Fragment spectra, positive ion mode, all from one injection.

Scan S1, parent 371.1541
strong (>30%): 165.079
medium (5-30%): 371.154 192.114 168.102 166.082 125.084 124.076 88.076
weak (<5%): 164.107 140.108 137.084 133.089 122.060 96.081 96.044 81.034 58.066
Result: Tentative formulas, best first: C19H23N4O2S+ 0.57. Top candidate: [M+H]+ of C19H22N4O2S. If C19H23N4O2S+: assigned ions: 192.114 C10H14N3O+, 168.102 C9H14NO2+, 124.076 C7H10NO+, 96.044 C5H6NO+, 88.076 C4H10NO+. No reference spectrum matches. Elutes at 3.6 min.

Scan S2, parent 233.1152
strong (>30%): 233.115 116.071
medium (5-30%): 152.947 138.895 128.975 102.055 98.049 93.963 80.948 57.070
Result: Tentative composition C12H18NaO3+. This ion alone may not settle the call. Elutes at 3.7 min.

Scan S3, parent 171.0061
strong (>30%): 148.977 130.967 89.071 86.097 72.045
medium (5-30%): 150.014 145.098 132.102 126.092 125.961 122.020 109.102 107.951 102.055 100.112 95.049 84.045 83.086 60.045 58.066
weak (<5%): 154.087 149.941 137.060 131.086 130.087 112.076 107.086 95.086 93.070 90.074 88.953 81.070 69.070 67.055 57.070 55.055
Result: No formula scored well. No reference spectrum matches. Elutes at 3.7 min.

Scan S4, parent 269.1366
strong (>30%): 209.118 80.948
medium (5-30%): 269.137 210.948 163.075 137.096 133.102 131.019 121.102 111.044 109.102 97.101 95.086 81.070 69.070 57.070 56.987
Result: Tentative composition C12H22NaO5+. This ion alone may not settle the call. Elutes at 3.8 min.
Annotated peaks: 57.070 C4H9+; 69.070 C5H9+; 81.070 C6H9+; 95.086 C7H11+; 97.101 C7H13+; 109.102 C8H13+; 111.044 C6H7O2+; 121.102 C9H13+; 133.102 C10H13+; 137.096 C9H13O+; 163.075 C10H11O2+; 209.118 C12H17O3+; 269.137 precursor

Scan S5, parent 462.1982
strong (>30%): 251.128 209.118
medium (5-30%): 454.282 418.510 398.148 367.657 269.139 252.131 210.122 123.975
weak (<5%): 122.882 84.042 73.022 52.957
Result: No formula scored well. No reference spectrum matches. Elutes at 3.8 min.

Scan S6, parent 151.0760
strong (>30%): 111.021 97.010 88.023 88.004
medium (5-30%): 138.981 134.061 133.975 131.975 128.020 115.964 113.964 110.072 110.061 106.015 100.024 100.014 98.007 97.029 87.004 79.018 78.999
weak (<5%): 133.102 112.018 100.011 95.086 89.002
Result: Low-mass fragments fit 110.072 C5H8N3+, 110.061 C6H8NO+, 97.029 C5H5O2+, 79.018 C5H3O+. No formula scored well. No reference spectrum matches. Elutes at 3.9 min.

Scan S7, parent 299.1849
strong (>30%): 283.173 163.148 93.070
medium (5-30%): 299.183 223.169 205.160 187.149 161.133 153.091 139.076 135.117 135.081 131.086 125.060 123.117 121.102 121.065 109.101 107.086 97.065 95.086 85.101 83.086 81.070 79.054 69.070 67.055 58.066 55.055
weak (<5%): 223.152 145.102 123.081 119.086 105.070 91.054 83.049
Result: Tentative composition C16H27O5+. Elutes at 4.2 min.
Annotated peaks: 55.055 C4H7+; 67.055 C5H7+; 69.070 C5H9+; 79.054 C6H7+; 81.070 C6H9+; 83.086 C6H11+; 85.101 C6H13+; 93.070 C7H9+; 95.086 C7H11+; 97.065 C6H9O+; 107.086 C8H11+; 109.101 C8H13+; 121.065 C8H9O+; 121.102 C9H13+; 123.117 C9H15+; 125.060 C7H9O2+; 131.086 C10H11+; 135.081 C9H11O+; 135.117 C10H15+; 139.076 C8H11O2+; 153.091 C9H13O2+; 161.133 C12H17+; 163.148 C12H19+; 187.149 C14H19+; 205.160 C14H21O+; 223.169 C14H23O2+; 299.183 precursor

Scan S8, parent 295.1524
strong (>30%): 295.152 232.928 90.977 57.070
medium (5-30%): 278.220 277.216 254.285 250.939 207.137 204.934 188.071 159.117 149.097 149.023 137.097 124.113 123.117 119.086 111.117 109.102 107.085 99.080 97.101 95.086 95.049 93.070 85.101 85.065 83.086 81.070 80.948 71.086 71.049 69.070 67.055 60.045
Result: C14H24NaO5+; most likely C14H24O5 as [M+Na]+. No structure assigned. This ion alone may not settle the call. Elutes at 4.5 min.
Annotated peaks: 57.070 C4H9+; 67.055 C5H7+; 69.070 C5H9+; 71.049 C4H7O+; 71.086 C5H11+; 81.070 C6H9+; 83.086 C6H11+; 85.065 C5H9O+; 85.101 C6H13+; 93.070 C7H9+; 95.049 C6H7O+; 95.086 C7H11+; 97.101 C7H13+; 99.080 C6H11O+; 107.085 C8H11+; 109.102 C8H13+; 111.117 C8H15+; 119.086 C9H11+; 123.117 C9H15+; 137.097 C9H13O+; 149.097 C10H13O+; 159.117 C12H15+; 207.137 C11H20NaO2+; 295.152 precursor

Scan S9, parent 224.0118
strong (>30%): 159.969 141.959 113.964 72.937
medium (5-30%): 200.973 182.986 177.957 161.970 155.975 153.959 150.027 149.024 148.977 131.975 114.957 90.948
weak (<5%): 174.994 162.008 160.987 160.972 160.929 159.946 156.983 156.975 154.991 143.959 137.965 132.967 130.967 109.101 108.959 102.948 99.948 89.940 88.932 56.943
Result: Reads as inorganic or metal-containing ion. Elutes at 4.5 min.

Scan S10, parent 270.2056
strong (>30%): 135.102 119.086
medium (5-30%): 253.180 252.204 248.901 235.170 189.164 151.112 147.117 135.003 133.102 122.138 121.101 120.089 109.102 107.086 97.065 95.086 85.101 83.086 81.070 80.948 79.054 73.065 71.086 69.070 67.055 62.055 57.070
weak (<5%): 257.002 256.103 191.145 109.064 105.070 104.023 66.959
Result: Losses from the precursor: NH3 to 253.180, H2O + NH3 to 235.170. Tentative formulas, best first: C15H28NO3+ 0.57. If C15H28NO3+: fragment formulas: 253.180 C15H25O3+, 235.170 C15H23O2+, 189.164 C14H21+, 151.112 C10H15O+, 147.117 C11H15+, 135.102 C6H15O3+, 133.102 C10H13+, 121.101 C9H13+, 119.086 C9H11+, 109.102 C8H13+, 109.064 C7H9O+, 107.086 C8H11+, 105.070 C8H9+, 97.065 C6H9O+, 95.086 C7H11+, 85.101 C6H13+, 83.086 C6H11+, 81.070 C6H9+, 79.054 C6H7+, 73.065 C4H9O+, 71.086 C5H11+, 69.070 C5H9+, 67.055 C5H7+, 57.070 C4H9+. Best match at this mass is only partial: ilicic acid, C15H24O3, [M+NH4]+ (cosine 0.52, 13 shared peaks). Elutes at 4.7 min.

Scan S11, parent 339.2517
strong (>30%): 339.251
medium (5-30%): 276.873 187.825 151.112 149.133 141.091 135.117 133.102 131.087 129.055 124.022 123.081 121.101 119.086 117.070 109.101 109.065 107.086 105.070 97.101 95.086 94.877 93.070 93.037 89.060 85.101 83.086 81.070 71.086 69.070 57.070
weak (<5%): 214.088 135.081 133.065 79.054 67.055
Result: Tentative composition C18H36NaO4+. This ion alone may not settle the call. Elutes at 5.0 min.
Annotated peaks: 57.070 C4H9+; 67.055 C5H7+; 69.070 C5H9+; 71.086 C5H11+; 79.054 C6H7+; 81.070 C6H9+; 83.086 C6H11+; 85.101 C6H13+; 93.070 C7H9+; 95.086 C7H11+; 97.101 C7H13+; 105.070 C8H9+; 107.086 C8H11+; 109.065 C7H9O+; 109.101 C8H13+; 117.070 C9H9+; 119.086 C9H11+; 121.101 C9H13+; 123.081 C8H11O+; 129.055 C6H9O3+; 131.087 C10H11+; 133.102 C10H13+; 135.081 C9H11O+; 135.117 C10H15+; 141.091 C8H13O2+; 149.133 C11H17+; 151.112 C10H15O+; 339.251 precursor

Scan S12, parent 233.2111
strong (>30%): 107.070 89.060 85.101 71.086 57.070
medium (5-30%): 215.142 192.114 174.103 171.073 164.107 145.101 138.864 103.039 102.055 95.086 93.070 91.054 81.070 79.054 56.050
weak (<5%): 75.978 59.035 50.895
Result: [M+H]+ of C13H28O3; best candidate, uncertain: 2-(2-nonoxyethoxy)ethanol, CCCCCCCCCOCCOCCO. Class: Organooxygen compounds. Elutes at 5.0 min.
Candidates for C13H28O3 [M+H]+, with the chance of each: 2-(2-nonoxyethoxy)ethanol, CCCCCCCCCOCCOCCO (0.55); 2-[2-(7-methyloctoxy)ethoxy]ethanol, CC(C)CCCCCCOCCOCCO (0.04); not listed (0.41)
Annotated peaks: 57.070 C4H9+; 71.086 C5H11+; 79.054 C6H7+; 81.070 C6H9+; 85.101 C6H13+; 93.070 C7H9+; 95.086 C7H11+; 107.070 C4H11O3+

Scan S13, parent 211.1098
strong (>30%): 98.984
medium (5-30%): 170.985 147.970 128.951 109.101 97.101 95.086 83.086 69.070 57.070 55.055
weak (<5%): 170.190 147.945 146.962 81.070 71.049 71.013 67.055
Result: C8H20O4P+; most likely C8H19O4P as [M+H]+. No structure assigned. Class: Organic phosphoric acids and derivatives. Elutes at 5.1 min.
Candidates for C8H19O4P [M+H]+, with the chance of each: Di-n-butyl phosphate, CCCCOP(=O)(O)OCCCC (0.35); not listed (0.65)
Annotated peaks: 55.055 C4H7+; 57.070 C4H9+; 69.070 C5H9+; 81.070 C6H9+; 83.086 C6H11+; 95.086 C7H11+; 97.101 C7H13+; 98.984 H4O4P+; 109.101 C8H13+

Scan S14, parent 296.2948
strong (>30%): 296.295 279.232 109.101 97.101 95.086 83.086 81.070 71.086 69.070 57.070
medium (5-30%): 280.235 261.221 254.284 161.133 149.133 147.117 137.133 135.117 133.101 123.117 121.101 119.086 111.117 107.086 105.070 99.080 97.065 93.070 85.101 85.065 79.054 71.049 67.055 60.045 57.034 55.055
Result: The ion is C19H38NO+. This scan alone may not settle the call. Elutes at 5.2 min.
Annotated peaks: 55.055 C4H7+; 57.034 C3H5O+; 57.070 C4H9+; 60.045 C2H6NO+; 67.055 C5H7+; 69.070 C5H9+; 71.049 C4H7O+; 71.086 C5H11+; 79.054 C6H7+; 81.070 C6H9+; 83.086 C6H11+; 85.065 C5H9O+; 85.101 C6H13+; 93.070 C7H9+; 95.086 C7H11+; 97.065 C6H9O+; 97.101 C7H13+; 99.080 C6H11O+; 105.070 C8H9+; 107.086 C8H11+; 109.101 C8H13+; 111.117 C8H15+; 119.086 C9H11+; 121.101 C9H13+; 123.117 C9H15+; 133.101 C10H13+; 135.117 C10H15+; 137.133 C10H17+; 147.117 C11H15+; 149.133 C11H17+; 161.133 C12H17+; 254.284 C17H36N+; 296.295 precursor

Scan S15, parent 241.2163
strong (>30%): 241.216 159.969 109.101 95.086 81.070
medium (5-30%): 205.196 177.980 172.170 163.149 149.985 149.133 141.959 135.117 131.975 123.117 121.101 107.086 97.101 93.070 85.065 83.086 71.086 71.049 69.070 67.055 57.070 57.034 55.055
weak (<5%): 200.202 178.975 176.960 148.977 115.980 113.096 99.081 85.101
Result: C15H29O2+; most likely C15H28O2 as [M+H]+. No structure assigned. Elutes at 5.2 min.
Annotated peaks: 55.055 C4H7+; 57.034 C3H5O+; 57.070 C4H9+; 67.055 C5H7+; 69.070 C5H9+; 71.049 C4H7O+; 71.086 C5H11+; 81.070 C6H9+; 83.086 C6H11+; 85.065 C5H9O+; 85.101 C6H13+; 93.070 C7H9+; 95.086 C7H11+; 97.101 C7H13+; 99.081 C6H11O+; 107.086 C8H11+; 109.101 C8H13+; 113.096 C7H13O+; 121.101 C9H13+; 123.117 C9H15+; 163.149 C12H19+; 205.196 C15H25+; 241.216 precursor

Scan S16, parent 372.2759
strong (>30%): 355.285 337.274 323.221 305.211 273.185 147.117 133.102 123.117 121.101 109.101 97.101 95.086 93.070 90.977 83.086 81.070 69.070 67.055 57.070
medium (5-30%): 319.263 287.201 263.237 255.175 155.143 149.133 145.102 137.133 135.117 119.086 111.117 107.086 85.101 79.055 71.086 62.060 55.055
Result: Tentative composition C20H38NO5+. Elutes at 5.4 min.
Annotated peaks: 55.055 C4H7+; 57.070 C4H9+; 62.060 C2H8NO+; 67.055 C5H7+; 69.070 C5H9+; 71.086 C5H11+; 79.055 C6H7+; 81.070 C6H9+; 83.086 C6H11+; 85.101 C6H13+; 93.070 C7H9+; 95.086 C7H11+; 97.101 C7H13+; 107.086 C8H11+; 109.101 C8H13+; 111.117 C8H15+; 119.086 C9H11+; 121.101 C9H13+; 123.117 C9H15+; 133.102 C10H13+; 135.117 C10H15+; 137.133 C10H17+; 145.102 C11H13+; 147.117 C11H15+; 149.133 C11H17+; 155.143 C10H19O+; 255.175 C18H23O+; 263.237 C18H31O+; 273.185 C18H25O2+; 287.201 C19H27O2+; 305.211 C19H29O3+; 323.221 C19H31O4+

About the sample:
Sample origin: Mus musculus
Mass spectrometer: Q Exactive
Time: 10 weeks
Material: blood plasma
Project: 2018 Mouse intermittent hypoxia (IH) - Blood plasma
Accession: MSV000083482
